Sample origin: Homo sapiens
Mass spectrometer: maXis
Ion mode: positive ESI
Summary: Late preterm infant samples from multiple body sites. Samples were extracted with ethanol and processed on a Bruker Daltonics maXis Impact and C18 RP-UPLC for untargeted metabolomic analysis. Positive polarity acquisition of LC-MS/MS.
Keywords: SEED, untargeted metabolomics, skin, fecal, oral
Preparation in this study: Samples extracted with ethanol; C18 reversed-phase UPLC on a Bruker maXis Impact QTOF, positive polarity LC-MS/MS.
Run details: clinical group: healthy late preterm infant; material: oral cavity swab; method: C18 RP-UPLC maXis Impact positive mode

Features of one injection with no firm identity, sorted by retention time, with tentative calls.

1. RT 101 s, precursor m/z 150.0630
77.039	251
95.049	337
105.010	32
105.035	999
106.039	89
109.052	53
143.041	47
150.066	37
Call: Composition C9H9O2+; not identified further. What was isolated is the M+1 isotope of that ion. (p = 0.97)

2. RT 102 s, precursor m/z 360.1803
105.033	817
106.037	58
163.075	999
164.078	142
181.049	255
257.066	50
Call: Tentatively Di(propylene glycol) dibenzoate, CC(COCC(C)OC(=O)c1ccccc1)OC(=O)c1ccccc1 (C20H22O5, [M+NH4]+). Class: Benzene and substituted derivatives. (p = 0.62).
Chance of each structure for C20H22O5 [M+NH4]+: Di(propylene glycol) dibenzoate, CC(COCC(C)OC(=O)c1ccccc1)OC(=O)c1ccccc1: 62%; 2-(2-benzoyloxypropoxy)propyl benzoate, CC(COC(=O)c1ccccc1)OCC(C)OC(=O)c1ccccc1: 14%; 2-(1-benzoyloxypropan-2-yloxy)propyl benzoate, CC(COC(=O)c1ccccc1)OC(C)COC(=O)c1ccccc1: 6%; 3-(3-benzoyloxypropoxy)propyl benzoate, O=C(OCCCOCCCOC(=O)c1ccccc1)c1ccccc1: 4%; not listed: 14%
Assigned peaks: 105.033 C7H5O+; 163.075 C10H11O2+ loss of C10H15NO3; 181.049 C9H9O4+ loss of C11H17NO

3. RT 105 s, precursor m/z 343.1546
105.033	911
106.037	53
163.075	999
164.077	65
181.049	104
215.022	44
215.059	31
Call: Tentatively Di(propylene glycol) dibenzoate, CC(COCC(C)OC(=O)c1ccccc1)OC(=O)c1ccccc1 (C20H22O5, [M+H]+). Class: Benzene and substituted derivatives. (p = 0.60).
Chance of each structure for C20H22O5 [M+H]+: Di(propylene glycol) dibenzoate, CC(COCC(C)OC(=O)c1ccccc1)OC(=O)c1ccccc1: 60%; 2-(2-benzoyloxypropoxy)propyl benzoate, CC(COC(=O)c1ccccc1)OCC(C)OC(=O)c1ccccc1: 11%; 3-(3-benzoyloxypropoxy)propyl benzoate, O=C(OCCCOCCCOC(=O)c1ccccc1)c1ccccc1: 10%; 2-(1-benzoyloxypropan-2-yloxy)propyl benzoate, CC(COC(=O)c1ccccc1)OC(C)COC(=O)c1ccccc1: 9%; not listed: 10%
Assigned peaks: 105.033 C7H5O+; 163.075 C10H11O2+ loss of C10H12O3; 181.049 C9H9O4+ loss of C11H14O

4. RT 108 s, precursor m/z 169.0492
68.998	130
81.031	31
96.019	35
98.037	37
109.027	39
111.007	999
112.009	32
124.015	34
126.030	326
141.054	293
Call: Tentatively 2,6-Dimethoxyquinone, COC1=CC(=O)C=C(OC)C1=O (C8H8O4, [M+H]+). Class: Organooxygen compounds. (p = 0.60).
Chance of each structure for C8H8O4 [M+H]+: 2,6-Dimethoxyquinone, COC1=CC(=O)C=C(OC)C1=O: 60%; 2,5-Dimethoxy-1,4-benzoquinone, COC1=CC(=O)C(OC)=CC1=O: 14%; 4,5-dimethoxycyclohexa-3,5-diene-1,2-dione, COC1=CC(=O)C(=O)C=C1OC: 5%; 3,5-dimethoxycyclohexa-3,5-diene-1,2-dione, COC1=CC(=O)C(=O)C(OC)=C1: 4%; not listed: 17%
Assigned peaks: 68.998 C3HO2+ loss of C5H8O2; 111.007 C5H3O3+ loss of C3H6O; 141.054 C7H9O3+ loss of CO

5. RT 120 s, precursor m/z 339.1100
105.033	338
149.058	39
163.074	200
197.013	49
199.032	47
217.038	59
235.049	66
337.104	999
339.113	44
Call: Tentatively Diethylene glycol dibenzoate, O=C(OCCOCCOC(=O)c1ccccc1)c1ccccc1 (C18H18O5, [M+Na]+). What was isolated is the M+2 isotope of that ion. (p = 0.68)

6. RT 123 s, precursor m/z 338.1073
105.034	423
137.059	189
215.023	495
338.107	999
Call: Best ion formula, uncertain: C18H18NaO5+. What was isolated is the M+1 isotope of that ion. (p = 0.75)

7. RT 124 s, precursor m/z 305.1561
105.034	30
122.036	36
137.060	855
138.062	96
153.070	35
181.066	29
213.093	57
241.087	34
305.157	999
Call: [M+Na]+ of C12H26O7, probably Hexaethylene glycol, OCCOCCOCCOCCOCCOCCO. This ion alone may not settle the call. (p = 0.80).
Assigned peaks: 137.060 C8H9O2+ loss of C4H17NaO5; 305.157 C12H26NaO7+ precursor

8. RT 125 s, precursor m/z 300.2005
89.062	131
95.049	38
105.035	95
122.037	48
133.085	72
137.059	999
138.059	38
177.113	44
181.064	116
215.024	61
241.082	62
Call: [M+NH4]+ of C12H26O7, probably Hexaethylene glycol, OCCOCCOCCOCCOCCOCCO. Class: Organooxygen compounds. (p = 0.85).
Chance of each structure for C12H26O7 [M+NH4]+: Hexaethylene glycol, OCCOCCOCCOCCOCCOCCO: 85%; not listed: 15%
Assigned peaks: 105.035 C7H5O+ loss of C5H25NO6; 133.085 C6H13O3+ (*CCOCCOCCO); 137.059 C8H9O2+ loss of C4H21NO5
